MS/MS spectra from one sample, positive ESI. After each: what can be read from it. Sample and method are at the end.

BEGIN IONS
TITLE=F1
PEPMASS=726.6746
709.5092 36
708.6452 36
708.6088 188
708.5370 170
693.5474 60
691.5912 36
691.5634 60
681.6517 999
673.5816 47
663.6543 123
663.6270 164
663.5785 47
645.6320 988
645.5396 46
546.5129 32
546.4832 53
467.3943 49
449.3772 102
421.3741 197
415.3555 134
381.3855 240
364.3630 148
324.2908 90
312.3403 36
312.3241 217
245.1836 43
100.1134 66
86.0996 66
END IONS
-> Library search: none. Formula: undetermined. Precursor loses CH3NO to 681.6517. Low-mass fragments fit 100.1134 C6H14N+. Observed at 592 s.

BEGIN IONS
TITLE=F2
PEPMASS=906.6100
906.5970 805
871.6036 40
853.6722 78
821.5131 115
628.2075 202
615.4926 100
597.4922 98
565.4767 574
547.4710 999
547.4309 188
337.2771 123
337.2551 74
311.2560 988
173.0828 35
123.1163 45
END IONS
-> Tentative composition C47H89NO13P+. This scan alone may not settle the call. Confidence 0.72. Observed at 619 s.

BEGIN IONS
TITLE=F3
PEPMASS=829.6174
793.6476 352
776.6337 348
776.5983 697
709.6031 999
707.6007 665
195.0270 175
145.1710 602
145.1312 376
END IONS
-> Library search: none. Formula: undetermined. Precursor loses HCl to 793.6476. Low-mass fragments fit 145.1710 C8H21N2+. Observed at 626 s.

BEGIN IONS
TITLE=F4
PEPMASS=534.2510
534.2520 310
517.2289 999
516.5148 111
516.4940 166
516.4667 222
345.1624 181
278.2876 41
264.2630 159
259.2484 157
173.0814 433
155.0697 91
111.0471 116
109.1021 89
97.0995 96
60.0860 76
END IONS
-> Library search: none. Formula: undetermined. Precursor loses NH3 to 517.2289. Low-mass fragments fit 109.1021 C8H13+. Observed at 641 s.

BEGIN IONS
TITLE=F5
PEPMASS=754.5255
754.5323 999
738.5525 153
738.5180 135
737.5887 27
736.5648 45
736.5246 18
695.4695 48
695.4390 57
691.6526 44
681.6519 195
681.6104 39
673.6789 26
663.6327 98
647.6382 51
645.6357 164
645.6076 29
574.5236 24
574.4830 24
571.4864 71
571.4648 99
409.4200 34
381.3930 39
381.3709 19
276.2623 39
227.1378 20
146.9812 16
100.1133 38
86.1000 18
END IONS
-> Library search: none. Formula: undetermined. Low-mass fragments fit 100.1133 C6H14N+. Observed at 646 s.

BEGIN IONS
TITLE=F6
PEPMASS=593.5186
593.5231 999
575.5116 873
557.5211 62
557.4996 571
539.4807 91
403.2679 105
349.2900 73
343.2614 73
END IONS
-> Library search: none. Ranked ion formulas (unconfirmed): C36H69N2O4+ (90% of fragment height). Precursor loses H2O to 575.5116, 2 H2O to 557.4996. Observed at 649 s.

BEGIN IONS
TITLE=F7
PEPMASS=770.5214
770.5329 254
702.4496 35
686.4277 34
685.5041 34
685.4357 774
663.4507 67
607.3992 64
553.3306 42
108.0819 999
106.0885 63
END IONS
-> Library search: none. Formula: undetermined. Low-mass fragments fit 108.0819 C7H10N+, 106.0885 C4H12NO2+. Observed at 654 s.

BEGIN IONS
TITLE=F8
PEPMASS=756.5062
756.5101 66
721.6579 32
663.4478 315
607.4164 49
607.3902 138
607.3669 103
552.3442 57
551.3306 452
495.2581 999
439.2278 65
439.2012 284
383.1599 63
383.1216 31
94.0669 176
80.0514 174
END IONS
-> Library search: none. Formula: undetermined. Low-mass fragments fit 94.0669 C6H8N+, 80.0514 C5H6N+. Observed at 654 s.

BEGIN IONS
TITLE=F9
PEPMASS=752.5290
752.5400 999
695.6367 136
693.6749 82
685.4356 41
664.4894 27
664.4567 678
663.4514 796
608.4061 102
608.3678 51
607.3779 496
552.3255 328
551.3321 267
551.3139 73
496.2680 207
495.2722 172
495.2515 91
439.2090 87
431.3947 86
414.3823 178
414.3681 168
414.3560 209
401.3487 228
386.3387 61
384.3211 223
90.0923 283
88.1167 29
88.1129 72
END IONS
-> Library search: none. Formula: undetermined. Low-mass fragments fit 90.0923 C4H12NO+, 88.1129 C5H14N+. Observed at 656 s.

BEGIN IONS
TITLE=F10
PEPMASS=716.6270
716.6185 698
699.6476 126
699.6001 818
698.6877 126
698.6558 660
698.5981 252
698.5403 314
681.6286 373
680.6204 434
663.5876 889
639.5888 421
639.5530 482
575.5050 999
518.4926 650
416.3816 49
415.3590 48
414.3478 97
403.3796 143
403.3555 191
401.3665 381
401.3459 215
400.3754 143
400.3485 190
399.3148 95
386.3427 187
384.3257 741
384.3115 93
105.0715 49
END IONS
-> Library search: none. Ranked ion formulas (unconfirmed): C49H82NO2+ (83% of fragment height). Precursor loses NH3 to 699.6001. Observed at 657 s.

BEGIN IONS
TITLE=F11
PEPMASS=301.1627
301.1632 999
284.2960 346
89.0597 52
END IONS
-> The ion is C13H26NaO6+. This ion alone may not settle the call. Observed at 658 s.

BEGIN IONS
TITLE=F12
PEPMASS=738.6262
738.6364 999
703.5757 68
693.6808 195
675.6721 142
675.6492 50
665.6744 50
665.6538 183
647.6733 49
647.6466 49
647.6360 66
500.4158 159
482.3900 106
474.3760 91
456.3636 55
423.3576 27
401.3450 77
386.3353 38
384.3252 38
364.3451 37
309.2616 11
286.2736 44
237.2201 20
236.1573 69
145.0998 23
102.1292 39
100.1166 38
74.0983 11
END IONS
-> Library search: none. Formula: undetermined. Low-mass fragments fit 102.1292 C6H16N+, 74.0983 C4H12N+. Observed at 662 s.

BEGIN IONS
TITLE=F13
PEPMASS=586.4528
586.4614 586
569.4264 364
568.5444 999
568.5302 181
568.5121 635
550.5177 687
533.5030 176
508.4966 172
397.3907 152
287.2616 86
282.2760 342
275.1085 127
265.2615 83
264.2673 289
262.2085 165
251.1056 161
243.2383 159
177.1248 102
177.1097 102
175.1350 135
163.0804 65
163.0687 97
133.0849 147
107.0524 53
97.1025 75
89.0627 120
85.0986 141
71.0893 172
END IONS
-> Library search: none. Formula: undetermined. Precursor loses NH3 to 569.4264. Low-mass fragments fit 97.1025 C7H13+. Observed at 667 s.

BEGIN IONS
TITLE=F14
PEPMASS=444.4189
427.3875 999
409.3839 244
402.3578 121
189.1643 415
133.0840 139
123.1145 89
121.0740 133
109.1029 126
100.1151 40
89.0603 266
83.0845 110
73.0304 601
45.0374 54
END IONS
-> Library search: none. Formula: undetermined. Precursor loses H2O + NH3 to 409.3839. Low-mass fragments fit 109.1029 C8H13+, 89.0603 C4H9O2+, 73.0304 C3H5O2+. Observed at 672 s.

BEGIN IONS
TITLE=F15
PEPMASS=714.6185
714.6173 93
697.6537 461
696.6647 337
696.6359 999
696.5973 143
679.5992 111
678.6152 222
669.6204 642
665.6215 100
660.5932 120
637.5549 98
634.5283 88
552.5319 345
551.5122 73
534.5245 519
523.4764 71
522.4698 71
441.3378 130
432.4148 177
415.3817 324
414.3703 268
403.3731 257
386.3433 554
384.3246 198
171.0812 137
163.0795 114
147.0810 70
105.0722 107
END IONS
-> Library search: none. Formula: undetermined. Precursor loses 3 H2O to 660.5932. Observed at 678 s.

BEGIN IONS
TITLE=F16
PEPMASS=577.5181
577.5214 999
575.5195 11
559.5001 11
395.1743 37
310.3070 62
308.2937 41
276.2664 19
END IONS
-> Tentative composition C37H69O4+. This ion alone may not settle the call. Observed at 689 s.

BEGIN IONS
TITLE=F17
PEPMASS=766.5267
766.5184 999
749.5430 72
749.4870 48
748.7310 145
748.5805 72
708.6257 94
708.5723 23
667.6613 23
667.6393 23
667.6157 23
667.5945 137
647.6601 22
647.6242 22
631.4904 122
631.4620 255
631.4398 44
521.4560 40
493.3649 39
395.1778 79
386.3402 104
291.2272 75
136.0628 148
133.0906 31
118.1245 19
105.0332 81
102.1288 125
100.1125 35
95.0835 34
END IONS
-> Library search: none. Formula: undetermined. Low-mass fragments fit 118.1245 C6H16NO+, 102.1288 C6H16N+, 100.1125 C6H14N+. Observed at 708 s.

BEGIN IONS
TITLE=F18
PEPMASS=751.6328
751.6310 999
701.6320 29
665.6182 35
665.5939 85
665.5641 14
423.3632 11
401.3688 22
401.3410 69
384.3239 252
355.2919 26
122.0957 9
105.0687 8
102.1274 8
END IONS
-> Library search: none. Ranked ion formulas (unconfirmed): C41H88N2O7P+ (100% of fragment height). Observed at 711 s.

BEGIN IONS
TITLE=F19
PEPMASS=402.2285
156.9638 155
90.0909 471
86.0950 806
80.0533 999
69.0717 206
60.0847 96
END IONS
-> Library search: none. Formula: undetermined. Low-mass fragments fit 90.0909 C4H12NO+, 86.0950 C5H12N+, 69.0717 C5H9+. Observed at 718 s.

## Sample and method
Acquired on: TripleTOF 5600
Sample metadata: run type: pooled QC; method: positive mode, TripleTOF 5600
Title: Nitrogen deposition soil samples
Accession: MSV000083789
